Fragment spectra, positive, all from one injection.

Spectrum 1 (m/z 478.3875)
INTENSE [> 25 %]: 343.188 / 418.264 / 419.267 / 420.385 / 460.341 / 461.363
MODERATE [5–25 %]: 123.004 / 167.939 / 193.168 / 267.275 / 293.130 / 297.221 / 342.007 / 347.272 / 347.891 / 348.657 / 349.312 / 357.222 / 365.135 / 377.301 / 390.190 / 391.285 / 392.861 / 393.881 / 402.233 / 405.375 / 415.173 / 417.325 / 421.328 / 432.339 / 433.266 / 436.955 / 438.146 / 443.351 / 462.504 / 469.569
Tentative composition C29H52NO4+. This ion alone may not settle the call. Much of the strong signal is not assigned to this ion. RT 1195 s.

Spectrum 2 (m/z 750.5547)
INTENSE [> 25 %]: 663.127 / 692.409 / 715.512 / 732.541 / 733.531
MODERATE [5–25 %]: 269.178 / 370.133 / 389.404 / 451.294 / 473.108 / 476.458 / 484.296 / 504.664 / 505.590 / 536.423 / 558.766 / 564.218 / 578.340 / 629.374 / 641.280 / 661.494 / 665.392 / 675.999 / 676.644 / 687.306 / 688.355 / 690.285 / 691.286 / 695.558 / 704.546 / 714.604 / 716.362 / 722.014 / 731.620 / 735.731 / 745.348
Mass differences fit NH3 to 733.531, H2O to 732.541. Tentative formulas, best first: C43H76NO9+ 0.39; C49H72N3O3+ 0.32. RT 1639 s.

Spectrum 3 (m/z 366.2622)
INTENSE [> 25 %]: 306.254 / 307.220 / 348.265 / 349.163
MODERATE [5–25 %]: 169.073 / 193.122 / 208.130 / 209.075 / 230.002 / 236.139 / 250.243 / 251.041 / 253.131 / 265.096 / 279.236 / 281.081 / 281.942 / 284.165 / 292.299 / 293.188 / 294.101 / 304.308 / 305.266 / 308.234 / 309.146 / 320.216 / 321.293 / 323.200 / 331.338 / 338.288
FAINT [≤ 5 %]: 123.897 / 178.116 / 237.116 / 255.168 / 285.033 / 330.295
Tentative composition C21H36NO4+. This scan alone may not settle the call. Much of the strong signal is not assigned to this ion. RT 1978 s.

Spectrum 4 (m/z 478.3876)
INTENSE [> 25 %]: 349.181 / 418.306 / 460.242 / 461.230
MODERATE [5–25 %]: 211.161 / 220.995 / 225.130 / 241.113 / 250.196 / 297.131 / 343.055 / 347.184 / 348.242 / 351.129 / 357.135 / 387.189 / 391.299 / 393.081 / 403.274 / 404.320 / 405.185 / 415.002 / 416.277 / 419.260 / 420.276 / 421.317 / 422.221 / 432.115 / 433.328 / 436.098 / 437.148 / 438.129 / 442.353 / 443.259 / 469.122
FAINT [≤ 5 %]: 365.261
Tentative composition C29H52NO4+. This ion alone may not settle the call. Much of the strong signal is not assigned to this ion. RT 1377 s.

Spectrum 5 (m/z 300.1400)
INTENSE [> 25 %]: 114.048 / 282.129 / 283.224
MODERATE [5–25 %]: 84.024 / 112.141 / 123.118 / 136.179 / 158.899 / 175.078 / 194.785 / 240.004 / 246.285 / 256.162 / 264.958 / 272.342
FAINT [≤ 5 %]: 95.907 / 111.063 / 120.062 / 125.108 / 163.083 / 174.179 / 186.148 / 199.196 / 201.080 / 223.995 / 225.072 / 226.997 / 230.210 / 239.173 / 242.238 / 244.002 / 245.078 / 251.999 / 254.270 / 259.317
Mass differences fit H2O to 282.129. Fragments with one fitting formula: 123.118 C9H15+. RT 1254 s.

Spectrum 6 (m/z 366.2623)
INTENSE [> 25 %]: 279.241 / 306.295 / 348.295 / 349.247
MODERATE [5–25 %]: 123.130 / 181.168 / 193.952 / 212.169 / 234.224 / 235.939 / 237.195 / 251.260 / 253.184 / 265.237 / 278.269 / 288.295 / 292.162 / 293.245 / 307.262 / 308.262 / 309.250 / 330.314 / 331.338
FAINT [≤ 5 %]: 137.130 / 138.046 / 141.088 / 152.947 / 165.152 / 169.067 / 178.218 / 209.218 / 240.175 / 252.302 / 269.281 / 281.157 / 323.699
Tentative composition C21H36NO4+. This scan alone may not settle the call. Much of the strong signal is not assigned to this ion. RT 1758 s.

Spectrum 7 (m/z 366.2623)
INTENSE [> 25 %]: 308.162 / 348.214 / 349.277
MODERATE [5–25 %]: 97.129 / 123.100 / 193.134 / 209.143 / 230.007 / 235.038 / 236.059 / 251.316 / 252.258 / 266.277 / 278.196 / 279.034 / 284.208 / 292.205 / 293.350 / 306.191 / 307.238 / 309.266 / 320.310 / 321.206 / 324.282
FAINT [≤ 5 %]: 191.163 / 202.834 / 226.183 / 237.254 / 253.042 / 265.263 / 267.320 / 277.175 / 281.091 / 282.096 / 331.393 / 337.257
Tentative composition C21H36NO4+. This scan alone may not settle the call. Much of the strong signal is not assigned to this ion. RT 1884 s.

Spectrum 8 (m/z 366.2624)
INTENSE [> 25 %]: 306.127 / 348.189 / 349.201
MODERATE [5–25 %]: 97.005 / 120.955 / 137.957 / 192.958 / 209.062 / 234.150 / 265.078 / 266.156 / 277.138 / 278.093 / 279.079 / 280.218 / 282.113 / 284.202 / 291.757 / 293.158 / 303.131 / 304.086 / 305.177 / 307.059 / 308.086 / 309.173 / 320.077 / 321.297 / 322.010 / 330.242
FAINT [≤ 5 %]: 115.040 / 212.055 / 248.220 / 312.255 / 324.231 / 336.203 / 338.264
Tentative composition C21H36NO4+. This scan alone may not settle the call. Much of the strong signal is not assigned to this ion. RT 1814 s.

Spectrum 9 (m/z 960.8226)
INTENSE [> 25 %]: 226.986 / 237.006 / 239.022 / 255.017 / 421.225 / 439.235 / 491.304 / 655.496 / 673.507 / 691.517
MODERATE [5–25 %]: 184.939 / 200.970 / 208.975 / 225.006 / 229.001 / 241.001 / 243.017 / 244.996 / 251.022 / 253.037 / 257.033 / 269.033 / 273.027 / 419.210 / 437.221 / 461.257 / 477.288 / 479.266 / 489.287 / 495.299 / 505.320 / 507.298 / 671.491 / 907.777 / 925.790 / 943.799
Mass differences fit NH3 to 943.799, H2O + NH3 to 925.790. RT 1671 s.

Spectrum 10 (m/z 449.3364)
INTENSE [> 25 %]: 389.240 / 431.323 [C26H43N2O3+ loss of H2O] / 432.335 / 449.342 [C26H45N2O4+ precursor]
MODERATE [5–25 %]: 151.125 / 305.255 / 313.065 / 319.213 / 335.235 / 347.282 / 349.304 [C18H41N2O4+] / 361.340 / 367.244 / 375.342 / 387.392 / 390.258 / 391.305 / 401.265 / 403.364 / 405.237 / 408.203 / 413.355 / 421.449 / 440.501 / 441.389
FAINT [≤ 5 %]: 163.089 / 233.195 / 237.154 / 265.116 / 291.306 [C21H39+] / 329.164 / 337.264 [C23H33N2+] / 363.437 / 364.177 / 407.273 / 414.420
Tentative composition C26H45N2O4+. RT 1870 s.

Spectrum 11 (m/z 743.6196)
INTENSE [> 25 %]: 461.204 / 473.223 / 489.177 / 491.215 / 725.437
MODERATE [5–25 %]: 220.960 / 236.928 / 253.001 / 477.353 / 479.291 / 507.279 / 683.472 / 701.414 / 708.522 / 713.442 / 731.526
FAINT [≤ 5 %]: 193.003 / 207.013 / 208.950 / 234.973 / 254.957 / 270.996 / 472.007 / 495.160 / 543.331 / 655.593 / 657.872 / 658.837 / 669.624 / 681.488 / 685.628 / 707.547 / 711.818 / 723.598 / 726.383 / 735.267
Tentative composition C45H84NaO6+. This scan alone may not settle the call. Much of the strong signal is not assigned to this ion. RT 1560 s.

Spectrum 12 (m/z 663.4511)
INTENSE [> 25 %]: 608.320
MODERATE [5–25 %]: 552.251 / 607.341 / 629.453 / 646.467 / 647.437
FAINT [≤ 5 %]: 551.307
The ion is C42H64O4P+. This scan alone may not settle the call. Much of the strong signal is not assigned to this ion. RT 1683 s.

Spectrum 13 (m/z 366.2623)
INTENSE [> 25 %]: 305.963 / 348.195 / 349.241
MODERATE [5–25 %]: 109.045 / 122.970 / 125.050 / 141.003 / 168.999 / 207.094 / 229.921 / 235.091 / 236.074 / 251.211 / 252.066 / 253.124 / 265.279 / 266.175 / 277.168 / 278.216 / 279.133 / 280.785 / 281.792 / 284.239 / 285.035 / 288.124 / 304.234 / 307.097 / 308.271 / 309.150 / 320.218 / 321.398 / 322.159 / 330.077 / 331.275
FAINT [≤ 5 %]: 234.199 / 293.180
Tentative composition C21H36NO4+. This scan alone may not settle the call. Much of the strong signal is not assigned to this ion. RT 2034 s.

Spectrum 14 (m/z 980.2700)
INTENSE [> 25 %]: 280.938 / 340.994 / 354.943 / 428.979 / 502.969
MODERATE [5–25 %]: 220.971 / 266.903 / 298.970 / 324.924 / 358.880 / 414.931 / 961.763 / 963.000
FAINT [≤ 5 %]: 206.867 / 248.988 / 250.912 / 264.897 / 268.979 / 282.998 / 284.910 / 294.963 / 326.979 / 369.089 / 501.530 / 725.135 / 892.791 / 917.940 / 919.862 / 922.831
Reads as siloxane background ion. This scan alone may not settle the call. RT 1472 s.

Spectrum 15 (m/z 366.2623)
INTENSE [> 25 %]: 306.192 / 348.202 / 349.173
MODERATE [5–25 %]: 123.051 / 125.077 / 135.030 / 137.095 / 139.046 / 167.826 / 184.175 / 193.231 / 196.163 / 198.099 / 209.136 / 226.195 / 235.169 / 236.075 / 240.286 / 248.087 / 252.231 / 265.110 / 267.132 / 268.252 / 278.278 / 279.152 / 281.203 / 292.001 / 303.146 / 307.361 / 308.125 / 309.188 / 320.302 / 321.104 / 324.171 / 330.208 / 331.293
Tentative composition C21H36NO4+. This scan alone may not settle the call. Much of the strong signal is not assigned to this ion. RT 1729 s.

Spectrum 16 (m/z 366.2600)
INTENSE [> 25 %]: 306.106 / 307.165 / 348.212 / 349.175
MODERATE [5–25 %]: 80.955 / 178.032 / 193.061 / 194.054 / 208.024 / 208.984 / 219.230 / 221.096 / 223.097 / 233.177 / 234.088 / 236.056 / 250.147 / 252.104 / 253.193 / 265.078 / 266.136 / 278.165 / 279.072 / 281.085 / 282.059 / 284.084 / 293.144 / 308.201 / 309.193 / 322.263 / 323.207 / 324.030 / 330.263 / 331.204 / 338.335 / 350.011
Tentative composition C21H36NO4+. This scan alone may not settle the call. Much of the strong signal is not assigned to this ion. RT 1910 s.

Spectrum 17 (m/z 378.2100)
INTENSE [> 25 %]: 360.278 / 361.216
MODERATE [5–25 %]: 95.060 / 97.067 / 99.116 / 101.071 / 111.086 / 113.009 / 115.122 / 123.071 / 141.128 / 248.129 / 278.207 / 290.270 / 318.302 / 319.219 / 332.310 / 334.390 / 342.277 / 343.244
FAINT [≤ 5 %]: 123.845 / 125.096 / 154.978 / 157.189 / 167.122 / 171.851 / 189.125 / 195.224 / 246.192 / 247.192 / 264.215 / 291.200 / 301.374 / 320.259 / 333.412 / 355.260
Fragments with one fitting formula: 115.122 C6H15N2+, 101.071 C4H9N2O+, 99.116 C7H15+. RT 1674 s.

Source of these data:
Instrument: LTQ Velos ETD
This injection: run type: blank; method: lipidomics LC-MS/MS positive mode
Study: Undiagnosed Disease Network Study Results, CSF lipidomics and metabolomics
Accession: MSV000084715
